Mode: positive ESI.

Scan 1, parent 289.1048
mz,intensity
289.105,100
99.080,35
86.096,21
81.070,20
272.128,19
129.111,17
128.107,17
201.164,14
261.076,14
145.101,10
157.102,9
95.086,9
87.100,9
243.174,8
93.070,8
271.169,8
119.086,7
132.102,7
Fragments with one fitting formula: 145.101 C11H13+, 132.102 C6H14NO2+, 128.107 C7H14NO+, 119.086 C9H11+, 99.080 C6H11O+, 95.086 C7H11+, 93.070 C7H9+, 86.096 C5H12N+, 81.070 C6H9+. Possible markers: 86.096 (leucine or isoleucine immonium). No formula scored well. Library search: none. Retention 4.0 min.

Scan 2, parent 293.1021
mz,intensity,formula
257.081,100,C15H13O4+
275.092,32,C15H15O5+
275.200,24,
229.086,24,C14H13O3+
95.086,13,C7H11+
109.101,10,C8H13+
101.060,9,C5H9O2+
145.101,9,C11H13+
258.084,9,
201.091,7,C13H13O2+
121.101,7,
239.070,7,C15H11O3+
133.101,6,C10H13+
231.102,6,C14H15O3+
107.086,6,C8H11+
67.054,6,C5H7+
257.189,6,
109.065,6,C7H9O+
Tentatively Altenuene, COc1cc(O)c2c(c1)C1=CC(O)C(O)CC1(C)OC2=O or a related isomer (C15H16O6, [M+H]+). Retention 4.0 min.
Candidates for C15H16O6 [M+H]+, with the chance of each: Altenuene, COc1cc(O)c2c(c1)C1=CC(O)C(O)CC1(C)OC2=O, p=0.36; none of these, p=0.64

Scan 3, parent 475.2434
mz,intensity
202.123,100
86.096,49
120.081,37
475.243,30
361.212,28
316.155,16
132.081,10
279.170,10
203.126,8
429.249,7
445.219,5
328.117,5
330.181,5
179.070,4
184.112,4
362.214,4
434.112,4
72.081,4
Fragments with one fitting formula: 132.081 C9H10N+, 120.081 C8H10N+, 86.096 C5H12N+. Possible markers: 120.081 (phenylalanine immonium), 86.096 (leucine or isoleucine immonium). No formula scored well. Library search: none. Retention 4.0 min.

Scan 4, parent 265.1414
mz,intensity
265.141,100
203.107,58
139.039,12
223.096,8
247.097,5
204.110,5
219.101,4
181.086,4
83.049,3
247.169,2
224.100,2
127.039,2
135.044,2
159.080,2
Ion formula C13H22NaO4+; adduct and structure open. This ion alone may not settle the call. Retention 4.1 min.

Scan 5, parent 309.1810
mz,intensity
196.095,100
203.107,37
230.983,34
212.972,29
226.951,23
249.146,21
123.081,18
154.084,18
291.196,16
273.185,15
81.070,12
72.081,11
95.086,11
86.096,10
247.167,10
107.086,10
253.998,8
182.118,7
Fragments with one fitting formula: 123.081 C8H11O+, 107.086 C8H11+, 95.086 C7H11+, 86.096 C5H12N+, 81.070 C6H9+, 72.081 C4H10N+. No formula scored well. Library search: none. Retention 4.1 min.

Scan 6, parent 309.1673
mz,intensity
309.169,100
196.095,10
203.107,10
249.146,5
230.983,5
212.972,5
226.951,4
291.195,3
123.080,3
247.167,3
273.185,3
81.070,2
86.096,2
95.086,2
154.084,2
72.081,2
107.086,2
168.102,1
Losses from the precursor: C2H4O2 to 249.146. Fragments with one fitting formula: 123.080 C8H11O+, 107.086 C8H11+, 95.086 C7H11+, 86.096 C5H12N+, 81.070 C6H9+, 72.081 C4H10N+. Possible markers: 86.096 (leucine or isoleucine immonium). No formula scored well. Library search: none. Retention 4.1 min.

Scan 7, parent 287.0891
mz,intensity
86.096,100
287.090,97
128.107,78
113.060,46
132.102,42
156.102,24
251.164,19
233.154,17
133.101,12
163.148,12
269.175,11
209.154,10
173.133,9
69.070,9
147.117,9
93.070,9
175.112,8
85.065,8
Fragments with one fitting formula: 156.102 C8H14NO2+, 147.117 C11H15+, 133.101 C10H13+, 132.102 C6H14NO2+, 128.107 C7H14NO+, 113.060 C6H9O2+, 93.070 C7H9+, 86.096 C5H12N+, 85.065 C5H9O+, 69.070 C5H9+. Possible markers: 86.096 (leucine or isoleucine immonium). No formula scored well. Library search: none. Retention 4.1 min.

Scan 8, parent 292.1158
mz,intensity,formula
260.089,100,C12H15NNaO4+
257.081,35,
229.159,21,
292.116,20,C13H19NNaO5+ (precursor)
275.092,10,
160.037,9,C7H7NNaO2+
95.086,8,C7H11+
159.117,8,C12H15+
275.201,8,
261.093,7,
229.087,7,
257.153,7,
81.070,6,C6H9+
203.107,6,C13H15O2+
119.086,6,C9H11+
107.086,5,C8H11+
231.174,5,
273.185,4,
Likely formula C13H19NO5 ([M+Na]+, ion C13H19NNaO5+). Retention 4.1 min.

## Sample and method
Organism: Alternaria
Instrument: Q Exactive
Sample: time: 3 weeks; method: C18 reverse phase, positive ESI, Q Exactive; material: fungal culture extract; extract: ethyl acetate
Data set: Chemical and Genetic Fungal Diversity
Tags: LCMS, ALTERNARIA
Accession: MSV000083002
